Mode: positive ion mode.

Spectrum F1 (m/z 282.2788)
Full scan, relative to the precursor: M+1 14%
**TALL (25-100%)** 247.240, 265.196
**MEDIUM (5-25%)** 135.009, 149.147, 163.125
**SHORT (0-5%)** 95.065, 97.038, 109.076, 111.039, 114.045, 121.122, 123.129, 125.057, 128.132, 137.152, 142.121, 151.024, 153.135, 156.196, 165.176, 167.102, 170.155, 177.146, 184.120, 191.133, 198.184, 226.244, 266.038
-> Ion formula probably C18H36NO+. Much of the strong signal is not assigned to this ion. Observed at 91.8 min. Energy setting: 35.

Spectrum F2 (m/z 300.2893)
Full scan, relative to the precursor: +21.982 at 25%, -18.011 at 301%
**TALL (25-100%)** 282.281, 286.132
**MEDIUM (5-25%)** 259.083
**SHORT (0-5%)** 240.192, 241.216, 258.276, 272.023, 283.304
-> Composition C18H38NO2+; not identified further. Much of the strong signal is not assigned to this ion. Observed at 91.0 min. Energy setting: 35.

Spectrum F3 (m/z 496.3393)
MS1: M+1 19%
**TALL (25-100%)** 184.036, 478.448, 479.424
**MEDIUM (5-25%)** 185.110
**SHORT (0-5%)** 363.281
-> Ion formula probably C24H51NO7P+. A better scan would help confirm this. Much of the strong signal is not assigned to this ion. Observed at 90.5 min. Energy setting: 35.

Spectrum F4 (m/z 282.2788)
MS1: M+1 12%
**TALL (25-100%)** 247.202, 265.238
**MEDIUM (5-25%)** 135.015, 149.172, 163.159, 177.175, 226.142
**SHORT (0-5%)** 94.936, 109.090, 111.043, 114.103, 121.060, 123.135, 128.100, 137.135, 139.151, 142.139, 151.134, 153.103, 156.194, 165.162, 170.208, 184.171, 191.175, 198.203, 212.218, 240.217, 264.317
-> Ion formula probably C18H36NO+. Observed at 91.2 min. Energy setting: 35.

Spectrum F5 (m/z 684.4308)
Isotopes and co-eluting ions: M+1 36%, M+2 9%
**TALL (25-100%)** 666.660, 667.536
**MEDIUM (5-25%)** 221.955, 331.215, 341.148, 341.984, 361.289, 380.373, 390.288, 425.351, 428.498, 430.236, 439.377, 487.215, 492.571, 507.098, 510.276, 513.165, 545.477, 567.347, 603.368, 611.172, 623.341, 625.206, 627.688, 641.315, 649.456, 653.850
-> Ion formula probably C36H62NO11+. Another ion of the same compound would help confirm this. Much of the strong signal is not assigned to this ion. Observed at 92.1 min. Energy setting: 35.

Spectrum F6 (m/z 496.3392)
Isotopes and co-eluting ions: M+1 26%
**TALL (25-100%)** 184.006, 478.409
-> Ion formula probably C24H51NO7P+. A better scan would help confirm this. Much of the strong signal is not assigned to this ion. Observed at 90.5 min. Energy setting: 35.

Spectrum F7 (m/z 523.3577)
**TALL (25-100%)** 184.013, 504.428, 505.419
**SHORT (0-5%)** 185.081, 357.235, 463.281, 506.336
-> Ion formula probably C26H53NO7P+. What was isolated is the M+1 isotope of that ion. Observed at 92.5 min. Energy setting: 35.

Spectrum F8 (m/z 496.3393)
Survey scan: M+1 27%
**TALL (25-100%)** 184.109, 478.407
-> Ion formula probably C24H51NO7P+. Much of the strong signal is not assigned to this ion. Observed at 90.9 min. Energy setting: 35.

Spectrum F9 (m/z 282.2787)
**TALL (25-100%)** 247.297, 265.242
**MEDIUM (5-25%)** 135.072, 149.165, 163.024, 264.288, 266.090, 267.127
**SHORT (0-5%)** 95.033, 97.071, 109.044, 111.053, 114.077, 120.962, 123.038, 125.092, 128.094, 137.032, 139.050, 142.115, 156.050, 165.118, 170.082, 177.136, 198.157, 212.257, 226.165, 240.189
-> Ion formula probably C18H36NO+. Observed at 92.1 min. Energy setting: 35.

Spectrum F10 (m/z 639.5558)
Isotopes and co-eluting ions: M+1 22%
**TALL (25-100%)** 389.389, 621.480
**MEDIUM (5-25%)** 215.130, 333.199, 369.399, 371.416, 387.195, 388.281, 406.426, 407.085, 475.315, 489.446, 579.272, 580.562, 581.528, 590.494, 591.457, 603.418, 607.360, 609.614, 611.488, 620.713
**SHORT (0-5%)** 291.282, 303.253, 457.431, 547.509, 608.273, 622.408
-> Ion formula probably C39H75O6+. A better scan would help confirm this. Much of the strong signal is not assigned to this ion. Observed at 92.4 min. Energy setting: 35.

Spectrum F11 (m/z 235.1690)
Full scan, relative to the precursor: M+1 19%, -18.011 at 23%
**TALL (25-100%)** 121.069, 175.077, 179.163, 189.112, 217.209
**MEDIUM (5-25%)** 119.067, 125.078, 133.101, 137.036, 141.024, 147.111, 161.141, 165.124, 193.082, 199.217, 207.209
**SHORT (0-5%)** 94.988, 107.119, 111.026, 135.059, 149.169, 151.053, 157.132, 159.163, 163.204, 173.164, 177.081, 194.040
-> Low-mass fragments fit 133.101 C10H13+. Observed at 90.5 min. Energy setting: 35.

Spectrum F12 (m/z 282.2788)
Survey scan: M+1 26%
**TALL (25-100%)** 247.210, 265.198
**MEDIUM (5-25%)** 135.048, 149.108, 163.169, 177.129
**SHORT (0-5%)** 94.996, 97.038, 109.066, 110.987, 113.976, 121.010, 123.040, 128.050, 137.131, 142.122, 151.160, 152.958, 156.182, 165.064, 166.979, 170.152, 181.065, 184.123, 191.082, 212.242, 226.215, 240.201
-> Ion formula probably C18H36NO+. A better scan would help confirm this. Much of the strong signal is not assigned to this ion. Observed at 90.9 min. Energy setting: 35.

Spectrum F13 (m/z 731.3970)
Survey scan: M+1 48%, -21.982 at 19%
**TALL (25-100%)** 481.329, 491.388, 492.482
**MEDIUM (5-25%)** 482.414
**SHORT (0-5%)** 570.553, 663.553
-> Ion formula probably C38H60NaO12+. A better scan would help confirm this. Confidence 0.72. Observed at 90.7 min. Energy setting: 35.
Annotated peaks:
  481.329 C29H46NaO4+

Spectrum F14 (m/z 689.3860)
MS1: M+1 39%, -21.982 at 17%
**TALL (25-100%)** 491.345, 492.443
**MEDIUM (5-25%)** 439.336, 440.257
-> Ion formula probably C36H58NaO11+. A better scan would help confirm this. Observed at 92.1 min. Energy setting: 35.

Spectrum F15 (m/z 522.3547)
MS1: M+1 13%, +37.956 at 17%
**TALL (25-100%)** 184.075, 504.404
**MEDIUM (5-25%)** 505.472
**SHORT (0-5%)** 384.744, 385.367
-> Ion formula probably C26H53NO7P+. Likely class: Glycerophospholipids. Confidence 0.64. Observed at 90.9 min. Energy setting: 35.
Annotated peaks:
  184.075 C12H10NO+

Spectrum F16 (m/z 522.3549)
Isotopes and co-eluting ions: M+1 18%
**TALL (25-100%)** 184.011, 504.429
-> Ion formula probably C26H53NO7P+. A better scan would help confirm this. Observed at 90.5 min. Energy setting: 35.

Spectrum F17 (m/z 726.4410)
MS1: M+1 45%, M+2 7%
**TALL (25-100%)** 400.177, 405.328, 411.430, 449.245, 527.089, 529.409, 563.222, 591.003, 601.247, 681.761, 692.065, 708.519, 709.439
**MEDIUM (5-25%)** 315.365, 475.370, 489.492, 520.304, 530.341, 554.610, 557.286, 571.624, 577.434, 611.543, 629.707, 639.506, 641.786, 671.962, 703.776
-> Ion formula probably C38H64NO12+. Another ion of the same compound would help confirm this. Much of the strong signal is not assigned to this ion. Observed at 90.6 min. Energy setting: 35.

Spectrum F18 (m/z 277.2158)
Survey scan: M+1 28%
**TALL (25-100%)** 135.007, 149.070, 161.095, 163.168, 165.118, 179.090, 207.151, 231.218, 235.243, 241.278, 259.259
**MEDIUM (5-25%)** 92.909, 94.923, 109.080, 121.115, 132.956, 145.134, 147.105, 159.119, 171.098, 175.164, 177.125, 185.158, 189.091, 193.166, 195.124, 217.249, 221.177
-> No confident match or formula. Observed at 91.1 min. Energy setting: 35.

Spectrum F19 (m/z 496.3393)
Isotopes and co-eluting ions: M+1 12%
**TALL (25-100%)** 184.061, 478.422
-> Ion formula probably C24H51NO7P+. A better scan would help confirm this. Much of the strong signal is not assigned to this ion. Observed at 91.3 min. Energy setting: 35.

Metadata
Listed for the study as a whole: Petroselinum crispum, blank sample
MS platform: LTQ-FT (Thermo Fisher Scientific)
This injection: organism: Petroselinum crispum; tissue: shoot; cultivar: Paramount
Data set: LC-MS analysis of parsley
